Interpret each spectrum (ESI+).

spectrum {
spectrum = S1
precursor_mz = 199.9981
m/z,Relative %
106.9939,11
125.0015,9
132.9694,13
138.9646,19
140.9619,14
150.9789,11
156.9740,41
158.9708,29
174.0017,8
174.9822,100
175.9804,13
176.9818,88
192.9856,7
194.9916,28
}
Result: Reads as inorganic or metal-containing ion. Retention 8 s.

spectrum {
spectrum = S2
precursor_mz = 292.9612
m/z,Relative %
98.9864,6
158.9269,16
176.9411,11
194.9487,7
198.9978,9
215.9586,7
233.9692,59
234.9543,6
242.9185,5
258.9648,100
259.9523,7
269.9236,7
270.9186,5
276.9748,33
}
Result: Reads as inorganic or metal-containing ion. Retention 11 s.

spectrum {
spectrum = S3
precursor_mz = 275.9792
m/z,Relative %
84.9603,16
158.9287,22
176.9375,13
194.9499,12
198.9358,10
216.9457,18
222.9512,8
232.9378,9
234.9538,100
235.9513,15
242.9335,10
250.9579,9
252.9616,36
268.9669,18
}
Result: Reads as inorganic or metal-containing ion. This scan alone may not settle the call. Retention 13 s.

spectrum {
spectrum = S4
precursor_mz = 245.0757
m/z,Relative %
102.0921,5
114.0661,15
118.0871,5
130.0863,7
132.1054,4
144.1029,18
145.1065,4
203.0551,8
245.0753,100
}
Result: Best ion formula, uncertain: C7H14N2NaO6+. Another ion of the same compound would help confirm this. Retention 17 s.

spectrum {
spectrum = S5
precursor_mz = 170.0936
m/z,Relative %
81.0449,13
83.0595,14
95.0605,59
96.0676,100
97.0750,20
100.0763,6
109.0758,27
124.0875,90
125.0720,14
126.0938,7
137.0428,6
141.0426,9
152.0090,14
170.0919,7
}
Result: [M+H]+ of C7H11N3O2, probably 3-methylhistidine, Cn1cncc1CC(N)C(=O)O. Class: Carboxylic acids and derivatives. Retention 20 s.
Peak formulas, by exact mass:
m/z 170.0919 precursor
m/z 125.0720 C6H9N2O+ (loss of CH3NO)
m/z 124.0875 C6H10N3+ (loss of CH2O2)
m/z 109.0758 C6H9N2+ (loss of CH3NO2)
m/z 100.0763 C5H10NO+ (loss of C2H2N2O)
m/z 95.0605 C5H7N2+ from *Cc1cncn1C
m/z 81.0449 C4H5N2+ from *c1cncn1C
Chance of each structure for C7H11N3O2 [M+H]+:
3-methylhistidine, Cn1cncc1CC(N)C(=O)O 0.73
1-Methyl-L-histidine, Cn1cnc(CC(N)C(=O)O)c1 0.05
not listed 0.22

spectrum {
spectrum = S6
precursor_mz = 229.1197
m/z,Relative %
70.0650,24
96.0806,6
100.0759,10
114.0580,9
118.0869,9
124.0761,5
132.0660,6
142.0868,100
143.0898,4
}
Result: Likely formula C10H16N2O4 ([M+H]+, ion C10H17N2O4+). Class: Carboxylic acids and derivatives. Retention 21 s.
Peak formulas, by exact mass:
m/z 142.0868 C7H12NO2+ (loss of C3H5NO2)
m/z 132.0660 C5H10NO3+ (loss of C5H7NO)
m/z 124.0761 C7H10NO+ (loss of C3H7NO3)
m/z 118.0869 C5H12NO2+ (loss of C5H5NO2)
m/z 100.0759 C5H10NO+ (loss of C5H7NO3)
m/z 96.0806 C6H10N+ (loss of C4H7NO4)
m/z 70.0650 C4H8N+ (loss of C6H9NO4)

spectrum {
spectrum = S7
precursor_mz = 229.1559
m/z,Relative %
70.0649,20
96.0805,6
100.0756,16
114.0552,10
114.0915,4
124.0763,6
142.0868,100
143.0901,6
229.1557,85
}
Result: [M]+ of C11H21N2O3; best candidate, uncertain: Tmap, CC(C(=O)N1CCCC1C(=O)[O-])[N+](C)(C)C. Class: Carboxylic acids and derivatives. Retention 22 s.
Peak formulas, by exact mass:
m/z 229.1557 precursor
m/z 142.0868 C7H12NO2+ (loss of C4H9NO)
m/z 124.0763 C7H10NO+ (loss of C4H11NO2)
m/z 114.0915 C6H12NO+ (loss of C5H9NO2)
m/z 114.0552 C5H8NO2+ (loss of C6H13NO)
m/z 100.0756 C5H10NO+ (loss of C6H11NO2)
m/z 96.0805 C6H10N+ (loss of C5H11NO3)
m/z 70.0649 C4H8N+ (loss of C7H13NO3)
Chance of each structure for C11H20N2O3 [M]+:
Tmap, CC(C(=O)N1CCCC1C(=O)[O-])[N+](C)(C)C 0.68
not listed 0.32

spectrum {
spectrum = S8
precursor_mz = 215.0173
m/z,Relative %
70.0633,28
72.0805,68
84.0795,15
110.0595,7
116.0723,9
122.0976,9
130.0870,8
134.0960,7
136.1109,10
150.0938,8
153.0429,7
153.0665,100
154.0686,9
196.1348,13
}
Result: Unassigned. Retention 22 s.

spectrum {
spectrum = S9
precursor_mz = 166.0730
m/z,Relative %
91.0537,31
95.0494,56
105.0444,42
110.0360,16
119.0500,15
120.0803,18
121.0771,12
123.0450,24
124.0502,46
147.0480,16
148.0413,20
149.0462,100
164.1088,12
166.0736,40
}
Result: Composition C6H8N5O+; not identified further. This scan alone may not settle the call. Retention 23 s.

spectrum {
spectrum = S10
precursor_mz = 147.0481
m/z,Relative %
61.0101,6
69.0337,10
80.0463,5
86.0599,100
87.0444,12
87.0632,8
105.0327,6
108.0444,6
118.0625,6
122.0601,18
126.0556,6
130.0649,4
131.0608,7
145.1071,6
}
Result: Best ion formula, uncertain: C6H11O2S+. This spectrum alone may not be enough to confirm it. Some main peaks are unassigned, so the spectrum may be mixed. Retention 26 s.

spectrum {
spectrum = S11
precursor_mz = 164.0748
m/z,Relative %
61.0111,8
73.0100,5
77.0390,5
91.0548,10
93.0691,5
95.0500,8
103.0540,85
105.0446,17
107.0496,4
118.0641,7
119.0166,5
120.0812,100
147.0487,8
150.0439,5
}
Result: No annotation. Retention 26 s.

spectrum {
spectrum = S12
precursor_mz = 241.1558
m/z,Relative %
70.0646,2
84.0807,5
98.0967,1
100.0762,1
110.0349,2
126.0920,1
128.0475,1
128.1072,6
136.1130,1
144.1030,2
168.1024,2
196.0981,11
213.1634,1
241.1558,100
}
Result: Composition C12H21N2O3+; not identified further. Retention 27 s.
Peak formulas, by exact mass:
m/z 241.1558 precursor
m/z 168.1024 C9H14NO2+ (loss of C3H7NO)
m/z 144.1030 C7H14NO2+ (loss of C5H7NO)
m/z 136.1130 C9H14N+ (loss of C3H7NO3)
m/z 128.1072 C7H14NO+ (loss of C5H7NO2)
m/z 126.0920 C7H12NO+ (loss of C5H9NO2)
m/z 100.0762 C5H10NO+ (loss of C7H11NO2)
m/z 98.0967 C6H12N+ (loss of C6H9NO3)
m/z 84.0807 C5H10N+ (loss of C7H11NO3)
m/z 70.0646 C4H8N+ (loss of C8H13NO3)

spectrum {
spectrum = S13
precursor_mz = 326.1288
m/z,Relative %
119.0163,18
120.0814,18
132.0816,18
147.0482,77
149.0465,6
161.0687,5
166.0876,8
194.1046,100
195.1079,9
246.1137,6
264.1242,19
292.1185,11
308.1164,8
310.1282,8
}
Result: Likely formula C12H23NO7S ([M+H]+, ion C12H24NO7S+). This scan alone may not settle the call. Retention 28 s.
Peak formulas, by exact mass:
m/z 308.1164 C12H22NO6S+ (loss of H2O)
m/z 147.0482 C6H11O2S+ (loss of C6H13NO5)
m/z 132.0816 C9H10N+ (loss of C3H14O7S)
m/z 120.0814 C8H10N+
m/z 119.0163 C4H7O2S+

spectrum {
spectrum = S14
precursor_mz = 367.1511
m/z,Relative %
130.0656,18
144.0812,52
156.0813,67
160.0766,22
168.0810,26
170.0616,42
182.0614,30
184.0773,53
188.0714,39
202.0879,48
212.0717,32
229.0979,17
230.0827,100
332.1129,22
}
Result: Possibly a dimer of the ion at 184.0773. Losses from the precursor: H2O + NH3 to 332.1129. Small ions: 156.0813 C11H10N+, 144.0812 C10H10N+, 130.0656 C9H8N+. Retention 30 s.

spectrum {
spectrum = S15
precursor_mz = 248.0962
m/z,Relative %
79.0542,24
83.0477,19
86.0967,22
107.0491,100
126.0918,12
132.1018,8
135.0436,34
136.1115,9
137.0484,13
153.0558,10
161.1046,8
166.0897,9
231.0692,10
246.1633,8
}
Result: Best ion formula, uncertain: C10H18NO4S+. Retention 39 s.
Peak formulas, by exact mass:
m/z 231.0692 C10H15O4S+ (loss of NH3)
m/z 166.0897 C6H16NO2S+ (loss of C4H2O2)
m/z 153.0558 C8H9O3+ (loss of C2H9NOS)
m/z 136.1115 C9H14N+ (loss of CH4O4S)
m/z 135.0436 C8H7O2+ (loss of C2H11NO2S)
m/z 132.1018 C6H14NO2+ (loss of C4H4O2S)
m/z 126.0918 C7H12NO+ (loss of C3H6O3S)
m/z 107.0491 C7H7O+ (loss of C3H11NO3S)
m/z 86.0967 C5H12N+ (loss of C5H6O4S)
m/z 79.0542 C6H7+ (loss of C4H11NO4S)

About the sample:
Source: Homo sapiens
Acquired on: impact
Study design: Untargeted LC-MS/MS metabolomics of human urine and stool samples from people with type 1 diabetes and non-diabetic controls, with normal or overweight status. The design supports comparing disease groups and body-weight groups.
Sample: material: Urine; method: C18 RP-UHPLC, positive mode, Bruker Maxis Impact; clinical group: type 1 diabetes
Title: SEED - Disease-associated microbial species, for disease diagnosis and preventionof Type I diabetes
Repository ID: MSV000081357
